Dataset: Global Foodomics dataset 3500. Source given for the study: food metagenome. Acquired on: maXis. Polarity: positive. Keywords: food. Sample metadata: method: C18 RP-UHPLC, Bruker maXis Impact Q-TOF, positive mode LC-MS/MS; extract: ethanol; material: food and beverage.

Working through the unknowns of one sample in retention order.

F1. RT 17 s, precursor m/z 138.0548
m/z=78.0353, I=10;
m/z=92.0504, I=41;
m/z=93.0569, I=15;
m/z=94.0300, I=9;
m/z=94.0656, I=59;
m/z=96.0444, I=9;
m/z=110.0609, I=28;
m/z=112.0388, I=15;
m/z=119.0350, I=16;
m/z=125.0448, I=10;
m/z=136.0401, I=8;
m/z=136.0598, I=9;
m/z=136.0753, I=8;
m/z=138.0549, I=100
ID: Ion formula C7H8NO2+; adduct and structure open. Likely class: Pyridines and derivatives. This scan alone may not settle the call.
Annotated peaks: 92.0504 = C6H6N+ (loss of CH2O2) | 93.0569 = C6H7N+• | 94.0656 = C6H8N+ (loss of CO2) | 96.0444 = C5H6NO+ (loss of C2H2O) | 110.0609 = C6H8NO+ (loss of CO) | 112.0388 = C5H6NO2+ (loss of C2H2) | 138.0549 = C7H8NO2+ precursor

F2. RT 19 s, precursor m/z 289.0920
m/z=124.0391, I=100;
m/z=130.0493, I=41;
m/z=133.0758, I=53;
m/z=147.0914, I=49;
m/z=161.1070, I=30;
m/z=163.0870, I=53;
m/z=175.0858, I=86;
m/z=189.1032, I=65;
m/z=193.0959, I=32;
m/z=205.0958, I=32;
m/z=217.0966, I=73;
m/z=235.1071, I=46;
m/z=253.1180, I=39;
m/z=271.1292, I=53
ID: Ion formula C12H17O8+; adduct and structure open. This scan alone may not settle the call. Some main peaks are unassigned, so the spectrum may be mixed.

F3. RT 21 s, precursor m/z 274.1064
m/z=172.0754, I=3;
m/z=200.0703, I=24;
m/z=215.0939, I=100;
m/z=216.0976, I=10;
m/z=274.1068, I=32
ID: Ion C15H16NO4+, likely [M+H]+ of C15H15NO4; structure open.
Annotated peaks: 200.0703 = C12H10NO2+ (loss of C3H6O2) | 215.0939 = C13H13NO2+• | 274.1068 = C15H16NO4+ precursor

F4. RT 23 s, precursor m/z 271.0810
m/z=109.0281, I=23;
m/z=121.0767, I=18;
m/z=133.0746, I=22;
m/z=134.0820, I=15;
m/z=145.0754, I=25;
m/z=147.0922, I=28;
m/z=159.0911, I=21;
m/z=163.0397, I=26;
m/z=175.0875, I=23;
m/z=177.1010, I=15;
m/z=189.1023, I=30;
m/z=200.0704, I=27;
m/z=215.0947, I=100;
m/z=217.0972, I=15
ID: Ion formula C12H15O7+; adduct and structure open. Another ion of the same compound would help confirm this. Some main peaks are unassigned, so the spectrum may be mixed.

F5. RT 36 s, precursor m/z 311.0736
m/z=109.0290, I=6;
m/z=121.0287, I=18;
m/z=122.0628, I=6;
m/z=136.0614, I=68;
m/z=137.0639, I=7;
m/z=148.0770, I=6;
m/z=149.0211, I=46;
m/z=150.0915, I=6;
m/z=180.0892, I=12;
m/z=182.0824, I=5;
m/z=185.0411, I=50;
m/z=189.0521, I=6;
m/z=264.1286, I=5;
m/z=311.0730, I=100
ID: Ion formula C12H16NaO8+; adduct and structure open. This scan alone may not settle the call.

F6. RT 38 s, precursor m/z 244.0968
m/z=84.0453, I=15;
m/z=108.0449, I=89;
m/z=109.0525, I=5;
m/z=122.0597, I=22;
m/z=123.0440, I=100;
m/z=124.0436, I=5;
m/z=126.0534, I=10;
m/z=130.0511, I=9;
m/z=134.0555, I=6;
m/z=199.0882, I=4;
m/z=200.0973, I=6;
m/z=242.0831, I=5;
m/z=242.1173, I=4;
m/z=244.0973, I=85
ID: Ion C14H14NO3+, likely [M+H]+ of C14H13NO3; structure open.
Annotated peaks: 84.0453 = C4H6NO+ | 108.0449 = C6H6NO+ | 122.0597 = C7H8NO+ | 123.0440 = C7H7O2+ | 244.0973 = C14H14NO3+ precursor

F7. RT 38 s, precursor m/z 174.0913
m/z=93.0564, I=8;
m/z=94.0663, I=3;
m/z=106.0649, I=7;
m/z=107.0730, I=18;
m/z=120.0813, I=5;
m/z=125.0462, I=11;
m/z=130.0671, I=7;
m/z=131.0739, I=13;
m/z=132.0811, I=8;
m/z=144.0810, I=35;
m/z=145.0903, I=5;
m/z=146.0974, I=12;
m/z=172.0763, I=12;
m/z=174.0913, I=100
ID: Ion formula C11H12NO+; adduct and structure open. This scan alone may not settle the call.
Annotated peaks: 93.0564 = C6H7N+• | 106.0649 = C7H8N+ (loss of C4H4O) | 107.0730 = C7H9N+• | 120.0813 = C8H10N+ (loss of C3H2O) | 131.0739 = C9H9N+• | 132.0811 = C9H10N+ (loss of C2H2O) | 144.0810 = C10H10N+ (loss of CH2O) | 146.0974 = C10H12N+ (loss of CO) | 174.0913 = C11H12NO+ precursor

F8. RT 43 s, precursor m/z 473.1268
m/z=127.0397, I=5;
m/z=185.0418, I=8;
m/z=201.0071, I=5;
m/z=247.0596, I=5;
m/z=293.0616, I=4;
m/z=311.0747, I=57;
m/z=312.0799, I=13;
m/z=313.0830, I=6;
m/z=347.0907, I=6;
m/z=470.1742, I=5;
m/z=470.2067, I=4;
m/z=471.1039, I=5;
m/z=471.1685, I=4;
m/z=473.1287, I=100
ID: Ion formula probably C18H26NaO13+. Another ion of the same compound would help confirm this.
Annotated peaks: 127.0397 = C6H7O3+ | 185.0418 = C6H10NaO5+ | 247.0596 = C13H11O5+ | 311.0747 = C12H16NaO8+ | 473.1287 = C18H26NaO13+ precursor

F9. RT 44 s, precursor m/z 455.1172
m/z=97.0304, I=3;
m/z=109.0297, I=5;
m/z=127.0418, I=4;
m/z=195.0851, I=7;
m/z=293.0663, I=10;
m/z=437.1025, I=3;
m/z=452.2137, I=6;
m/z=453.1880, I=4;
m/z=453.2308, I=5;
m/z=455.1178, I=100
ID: Ion formula probably C18H24NaO12+. This scan alone may not settle the call.

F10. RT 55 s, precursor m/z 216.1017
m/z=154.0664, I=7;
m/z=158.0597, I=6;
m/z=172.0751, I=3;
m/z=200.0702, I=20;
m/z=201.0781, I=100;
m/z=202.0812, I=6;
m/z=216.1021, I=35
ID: Ion C13H14NO2+, likely [M+H]+ of C13H13NO2; structure open.
Annotated peaks: 158.0597 = C10H8NO+ (loss of C3H6O) | 200.0702 = C12H10NO2+ (loss of CH4) | 201.0781 = C12H11NO2+• | 216.1021 = C13H14NO2+ precursor

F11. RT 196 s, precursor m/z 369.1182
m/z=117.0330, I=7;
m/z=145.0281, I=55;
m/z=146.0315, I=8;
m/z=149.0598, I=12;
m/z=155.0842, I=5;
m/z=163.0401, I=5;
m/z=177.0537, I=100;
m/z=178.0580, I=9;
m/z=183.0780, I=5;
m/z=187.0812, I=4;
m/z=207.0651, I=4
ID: Ion C17H21O9+, likely [M+H]+ of C17H20O9; structure open. Likely class: Cinnamic acids and derivatives. This scan alone may not settle the call.
Annotated peaks: 117.0330 = C8H5O+ | 145.0281 = C9H5O2+ | 149.0598 = C9H9O2+ | 177.0537 = C10H9O3+
Possible structures for C17H20O9 [M+H]+ (probability): Methyl chlorogenate, COC(=O)C1(O)CC(O)C(O)C(OC(=O)C=Cc2ccc(O)c(O)c2)C1 (30%) | Methyl-4-O-caffeoylquinate, COC(=O)C1(O)CC(O)C(OC(=O)C=Cc2ccc(O)c(O)c2)C(O)C1 (10%) | 3-O-caffeoyl-1-methylquinic acid, COC1(C(=O)O)CC(O)C(O)C(OC(=O)C=Cc2ccc(O)c(O)c2)C1 (6%) | COC1(C(=O)O)CC(O)C(OC(=O)C=Cc2ccc(O)c(O)c2)C(O)C1 (3%) | COC1(C(=O)O)CCC(OC(=O)C=Cc2ccc(O)c(O)c2)C(O)C1O (3%) | something else (48%)

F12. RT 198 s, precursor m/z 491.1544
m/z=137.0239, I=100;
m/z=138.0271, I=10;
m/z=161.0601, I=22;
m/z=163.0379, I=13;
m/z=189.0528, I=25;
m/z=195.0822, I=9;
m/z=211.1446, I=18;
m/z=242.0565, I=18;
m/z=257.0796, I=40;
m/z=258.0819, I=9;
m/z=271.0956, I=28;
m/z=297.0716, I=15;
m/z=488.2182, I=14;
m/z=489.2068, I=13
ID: Ion C24H27O11+, likely [M+H]+ of C24H26O11; structure open. This scan alone may not settle the call.
Annotated peaks: 137.0239 = C7H5O3+ | 161.0601 = C10H9O2+ | 242.0565 = C14H10O4+• | 271.0956 = C16H15O4+
Possible structures for C24H26O11 [M+H]+ (probability): CC(O)C(=O)OCC1OC(Oc2ccc(C3CC(=O)c4ccc(O)cc4O3)cc2)C(O)C(O)C1O (28%) | something else (72%)

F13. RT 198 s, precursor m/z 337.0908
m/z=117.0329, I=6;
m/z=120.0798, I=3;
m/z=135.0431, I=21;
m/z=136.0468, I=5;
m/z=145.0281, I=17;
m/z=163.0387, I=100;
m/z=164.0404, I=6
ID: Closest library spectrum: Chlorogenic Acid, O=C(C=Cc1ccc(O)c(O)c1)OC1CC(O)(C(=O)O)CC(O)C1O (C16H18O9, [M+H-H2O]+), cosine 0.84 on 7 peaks; too weak to name it. Formula candidates: C15H14N4NaO4+ (63% of fragment height).

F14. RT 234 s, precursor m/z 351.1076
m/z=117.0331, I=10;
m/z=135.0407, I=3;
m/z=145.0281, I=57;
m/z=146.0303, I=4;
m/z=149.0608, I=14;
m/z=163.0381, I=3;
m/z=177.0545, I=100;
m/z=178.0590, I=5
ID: Ion formula C17H19O8+; adduct and structure open. Likely class: Cinnamic acids and derivatives.
Annotated peaks: 117.0331 = C8H5O+ | 145.0281 = C9H5O2+ | 177.0545 = C10H9O3+
Possible structures (probability): 3-O-Feruloylquinic acid, COc1cc(C=CC(=O)OC2CC(O)(C(=O)O)CC(O)C2O)ccc1O as [M+H-H2O]+ (30%) | 3-Feruloyl-1,5-quinolactone, COc1cc(C=CC(=O)OC2CC3(O)CC(OC3=O)C2O)ccc1O as [M+H]+ (10%) | 4-Feruloyl-1,5-quinolactone, COc1cc(C=CC(=O)OC2C(O)CC3(O)CC2OC3=O)ccc1O as [M+H]+ (8%) | 4-Feruloylquinic acid, COc1cc(C=CC(=O)OC2C(O)CC(O)(C(=O)O)CC2O)ccc1O as [M+H-H2O]+ (7%) | COc1cc(C=CC(=O)OC2CC(C(=O)O)=CC(O)C2O)ccc1O as [M+H]+ (4%) | something else (41%)

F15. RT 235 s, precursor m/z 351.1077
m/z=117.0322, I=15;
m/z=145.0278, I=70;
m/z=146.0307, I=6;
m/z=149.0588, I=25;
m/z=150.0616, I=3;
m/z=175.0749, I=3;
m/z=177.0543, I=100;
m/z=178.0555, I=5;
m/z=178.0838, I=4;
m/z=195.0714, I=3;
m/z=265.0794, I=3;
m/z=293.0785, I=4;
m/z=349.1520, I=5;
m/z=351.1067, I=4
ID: Ion formula C17H19O8+; adduct and structure open. This scan alone may not settle the call.
Annotated peaks: 145.0278 = C9H5O2+ | 149.0588 = C9H9O2+ | 177.0543 = C10H9O3+ | 351.1067 = C17H19O8+ precursor
Possible structures (probability): 3-O-Feruloylquinic acid, COc1cc(C=CC(=O)OC2CC(O)(C(=O)O)CC(O)C2O)ccc1O as [M+H-H2O]+ (21%) | 3-Feruloyl-1,5-quinolactone, COc1cc(C=CC(=O)OC2CC3(O)CC(OC3=O)C2O)ccc1O as [M+H]+ (5%) | 4-Feruloyl-1,5-quinolactone, COc1cc(C=CC(=O)OC2C(O)CC3(O)CC2OC3=O)ccc1O as [M+H]+ (3%) | something else (71%)

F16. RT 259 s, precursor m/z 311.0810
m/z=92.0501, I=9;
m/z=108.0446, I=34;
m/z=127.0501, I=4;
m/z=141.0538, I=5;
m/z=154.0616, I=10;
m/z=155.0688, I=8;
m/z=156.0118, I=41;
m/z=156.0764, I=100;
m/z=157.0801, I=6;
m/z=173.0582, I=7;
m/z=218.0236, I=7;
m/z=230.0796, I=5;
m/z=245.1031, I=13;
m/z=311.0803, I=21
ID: [M+H]+ of C12H14N4O4S, probably Sulfadimethoxine, COc1cc(NS(=O)(=O)c2ccc(N)cc2)nc(OC)n1. Likely class: Benzene and substituted derivatives.
Annotated peaks: 92.0501 = C6H6N+ (piece *c1ccc(N)cc1) | 108.0446 = C6H6NO+ | 127.0501 = C5H7N2O2+ | 141.0538 = C7H9O3+ | 154.0616 = C6H8N3O2+ (piece *Nc1cc(OC)nc(OC)n1) | 156.0118 = C6H6NO2S+ (piece *S(=O)(=O)c1ccc(N)cc1) | 156.0764 = C6H10N3O2+ (piece *Nc1cc(OC)nc(OC)n1) | 218.0236 = C6H8N3O4S+ (piece *S(=O)(=O)Nc1cc(OC)nc(OC)n1) | 245.1031 = C12H13N4O2+ (loss of H2O2S) | 311.0803 = C12H15N4O4S+ precursor
Possible structures for C12H14N4O4S [M+H]+ (probability): Sulfadimethoxine, COc1cc(NS(=O)(=O)c2ccc(N)cc2)nc(OC)n1 (79%) | sulphamoprine, COc1cc(OC)nc(NS(=O)(=O)c2ccc(N)cc2)n1 (9%) | Sulfadoxine, COc1ncnc(NS(=O)(=O)c2ccc(N)cc2)c1OC (5%) | something else (7%)

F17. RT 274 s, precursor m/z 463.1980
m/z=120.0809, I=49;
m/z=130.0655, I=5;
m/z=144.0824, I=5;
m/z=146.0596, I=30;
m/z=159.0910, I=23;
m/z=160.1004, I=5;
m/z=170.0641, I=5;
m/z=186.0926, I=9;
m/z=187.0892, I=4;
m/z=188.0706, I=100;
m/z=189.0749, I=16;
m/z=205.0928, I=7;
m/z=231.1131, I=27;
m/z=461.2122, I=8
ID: Ion C25H27N4O5+, likely [M+H]+ of C25H26N4O5; structure open. Likely class: Carboxylic acids and derivatives.
Annotated peaks: 120.0809 = C8H10N+ | 130.0655 = C9H8N+ | 146.0596 = C9H8NO+ | 159.0910 = C10H11N2+ | 188.0706 = C11H10NO2+ | 205.0928 = C6H13N4O4+ | 231.1131 = C13H15N2O2+
Possible structures for C25H26N4O5 [M+H]+ (probability): O=C1CCC(C(=O)NC(Cc2ccccc2)C(=O)NC(Cc2c[nH]c3ccccc23)C(=O)O)N1 (in silico) (18%) | O=C(CCC1NC(=O)C(Cc2ccccc2)NC1=O)NC(Cc1c[nH]c2ccccc12)C(=O)O (10%) | something else (72%)

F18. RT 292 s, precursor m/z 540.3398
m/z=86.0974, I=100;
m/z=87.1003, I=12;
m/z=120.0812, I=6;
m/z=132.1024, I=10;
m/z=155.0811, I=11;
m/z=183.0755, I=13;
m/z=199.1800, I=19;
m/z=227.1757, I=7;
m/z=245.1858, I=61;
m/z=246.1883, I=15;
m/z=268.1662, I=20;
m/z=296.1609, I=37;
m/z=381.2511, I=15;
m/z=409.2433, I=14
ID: Ion C26H46N5O7+, likely [M+H]+ of C26H45N5O7; structure open. Likely class: Polypeptides.
Annotated peaks: 86.0974 = C5H12N+ | 120.0812 = C8H10N+ | 132.1024 = C6H14NO2+ | 155.0811 = C7H11N2O2+ | 199.1800 = C11H23N2O+ | 227.1757 = C12H23N2O2+ | 245.1858 = C12H25N2O3+ | 268.1662 = C13H22N3O3+ | 296.1609 = C14H22N3O4+ | 409.2433 = C20H33N4O5+

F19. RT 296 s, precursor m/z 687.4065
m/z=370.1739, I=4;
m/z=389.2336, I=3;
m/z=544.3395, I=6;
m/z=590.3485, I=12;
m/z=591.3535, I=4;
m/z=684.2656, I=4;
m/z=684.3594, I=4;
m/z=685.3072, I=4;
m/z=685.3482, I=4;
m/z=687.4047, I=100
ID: Ion formula C33H56N6NaO8+; adduct and structure open. Another ion of the same compound would help confirm this.

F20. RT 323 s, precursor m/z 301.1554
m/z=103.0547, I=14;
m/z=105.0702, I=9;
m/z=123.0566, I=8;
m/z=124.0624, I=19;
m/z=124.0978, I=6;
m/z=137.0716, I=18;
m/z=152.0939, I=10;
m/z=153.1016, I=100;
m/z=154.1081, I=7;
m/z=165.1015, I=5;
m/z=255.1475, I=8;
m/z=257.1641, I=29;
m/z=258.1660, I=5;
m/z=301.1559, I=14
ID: Ion formula probably C17H21N2O3+.
Annotated peaks: 103.0547 = C8H7+ | 105.0702 = C8H9+ | 124.0624 = C6H8N2O+• | 137.0716 = C7H9N2O+ | 153.1016 = C8H13N2O+ | 165.1015 = C9H13N2O+ | 257.1641 = C16H21N2O+ (loss of CO2) | 301.1559 = C17H21N2O3+ precursor

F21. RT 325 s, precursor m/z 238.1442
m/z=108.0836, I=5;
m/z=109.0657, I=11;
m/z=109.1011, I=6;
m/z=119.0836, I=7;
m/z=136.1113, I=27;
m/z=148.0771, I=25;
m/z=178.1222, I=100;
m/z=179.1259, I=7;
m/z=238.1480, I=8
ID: Ion C13H20NO3+, likely [M+H]+ of C13H19NO3; structure open. This scan alone may not settle the call.
Annotated peaks: 109.0657 = C7H9O+ | 109.1011 = C8H13+ | 136.1113 = C9H14N+ | 178.1222 = C11H16NO+ (loss of C2H4O2)

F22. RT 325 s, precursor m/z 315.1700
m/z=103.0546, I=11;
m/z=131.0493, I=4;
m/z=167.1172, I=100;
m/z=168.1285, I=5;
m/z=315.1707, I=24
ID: Ion C18H23N2O3+, likely [M+H]+ of C18H22N2O3; structure open. This scan alone may not settle the call.
Annotated peaks: 103.0546 = C8H7+ | 131.0493 = C9H7O+ | 167.1172 = C9H15N2O+ | 315.1707 = C18H23N2O3+ precursor

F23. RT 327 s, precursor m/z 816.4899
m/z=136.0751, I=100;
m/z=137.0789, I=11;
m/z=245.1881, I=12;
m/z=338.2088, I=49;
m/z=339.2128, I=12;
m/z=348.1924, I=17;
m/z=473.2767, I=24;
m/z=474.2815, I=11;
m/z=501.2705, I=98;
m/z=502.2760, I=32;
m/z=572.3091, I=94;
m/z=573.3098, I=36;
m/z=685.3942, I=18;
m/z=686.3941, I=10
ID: Ion C41H66N7O10+, likely [M+H]+ of C41H65N7O10; structure open.
Annotated peaks: 136.0751 = C8H10NO+ | 245.1881 = C15H23N3+• | 338.2088 = C18H24N7+ | 473.2767 = C25H37N4O5+ | 572.3091 = C29H42N5O7+

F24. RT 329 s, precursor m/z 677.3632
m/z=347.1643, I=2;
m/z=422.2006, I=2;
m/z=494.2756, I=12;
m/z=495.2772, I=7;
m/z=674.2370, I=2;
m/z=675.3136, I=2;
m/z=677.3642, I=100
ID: Ion formula probably C34H50N6NaO7+.
Annotated peaks: 422.2006 = C17H29N5NaO6+ | 677.3642 = C34H50N6NaO7+ precursor

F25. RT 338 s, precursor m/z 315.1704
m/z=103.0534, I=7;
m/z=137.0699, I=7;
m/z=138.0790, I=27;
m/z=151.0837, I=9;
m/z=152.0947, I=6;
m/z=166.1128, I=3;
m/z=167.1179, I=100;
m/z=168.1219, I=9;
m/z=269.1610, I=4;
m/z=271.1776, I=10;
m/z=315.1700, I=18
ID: Ion formula probably C18H23N2O3+.
Annotated peaks: 103.0534 = C8H7+ | 138.0790 = C7H10N2O+• | 167.1179 = C9H15N2O+ | 315.1700 = C18H23N2O3+ precursor

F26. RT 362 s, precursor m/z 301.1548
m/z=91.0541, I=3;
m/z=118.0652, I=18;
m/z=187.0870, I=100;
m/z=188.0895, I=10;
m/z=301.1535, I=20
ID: Ion C17H21N2O3+, likely [M+H]+ of C17H20N2O3; structure open.
Annotated peaks: 118.0652 = C8H8N+ | 187.0870 = C11H11N2O+ | 301.1535 = C17H21N2O3+ precursor

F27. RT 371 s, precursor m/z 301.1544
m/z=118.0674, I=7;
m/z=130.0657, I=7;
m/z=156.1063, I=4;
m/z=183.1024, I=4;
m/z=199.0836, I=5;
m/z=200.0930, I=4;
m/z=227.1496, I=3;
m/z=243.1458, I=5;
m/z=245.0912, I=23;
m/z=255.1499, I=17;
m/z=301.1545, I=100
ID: Ion C17H21N2O3+, likely [M+H]+ of C17H20N2O3; structure open.
Annotated peaks: 130.0657 = C9H8N+ | 183.1024 = C10H15O3+ | 245.0912 = C13H13N2O3+ (loss of C4H8) | 255.1499 = C16H19N2O+ (loss of CH2O2) | 301.1545 = C17H21N2O3+ precursor

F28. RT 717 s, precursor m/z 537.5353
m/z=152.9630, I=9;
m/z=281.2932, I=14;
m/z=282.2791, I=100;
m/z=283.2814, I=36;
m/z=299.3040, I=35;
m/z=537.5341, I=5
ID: Tentatively N-[2-(hexadecanoylamino)ethyl]hexadecanamide, CCCCCCCCCCCCCCCC(=O)NCCNC(=O)CCCCCCCCCCCCCCC or a related isomer (C34H68N2O2, [M+H]+). Likely class: Fatty Acyls. This scan alone may not settle the call.
Annotated peaks: 282.2791 = C18H36NO+ | 537.5341 = C34H69N2O2+ precursor
Possible structures for C34H68N2O2 [M+H]+ (probability): N-[2-(hexadecanoylamino)ethyl]hexadecanamide, CCCCCCCCCCCCCCCC(=O)NCCNC(=O)CCCCCCCCCCCCCCC (60%) | something else (40%)

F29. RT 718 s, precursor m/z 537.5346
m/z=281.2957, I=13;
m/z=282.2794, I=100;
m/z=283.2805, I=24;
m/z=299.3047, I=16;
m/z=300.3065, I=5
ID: Tentatively N-[2-(hexadecanoylamino)ethyl]hexadecanamide, CCCCCCCCCCCCCCCC(=O)NCCNC(=O)CCCCCCCCCCCCCCC or a related isomer (C34H68N2O2, [M+H]+). Likely class: Fatty Acyls.
Annotated peaks: 281.2957 = C18H37N2+ | 282.2794 = C18H36NO+ | 299.3047 = C18H39N2O+
Possible structures for C34H68N2O2 [M+H]+ (probability): N-[2-(hexadecanoylamino)ethyl]hexadecanamide, CCCCCCCCCCCCCCCC(=O)NCCNC(=O)CCCCCCCCCCCCCCC (68%) | something else (32%)

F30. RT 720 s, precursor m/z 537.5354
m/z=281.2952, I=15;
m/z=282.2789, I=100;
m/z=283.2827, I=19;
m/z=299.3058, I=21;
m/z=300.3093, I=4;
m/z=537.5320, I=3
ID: Tentatively N-[2-(hexadecanoylamino)ethyl]hexadecanamide, CCCCCCCCCCCCCCCC(=O)NCCNC(=O)CCCCCCCCCCCCCCC or a related isomer (C34H68N2O2, [M+H]+). Likely class: Fatty Acyls.
Annotated peaks: 281.2952 = C18H37N2+ | 282.2789 = C18H36NO+ | 299.3058 = C18H39N2O+ | 537.5320 = C34H69N2O2+ precursor
Possible structures for C34H68N2O2 [M+H]+ (probability): N-[2-(hexadecanoylamino)ethyl]hexadecanamide, CCCCCCCCCCCCCCCC(=O)NCCNC(=O)CCCCCCCCCCCCCCC (68%) | something else (32%)
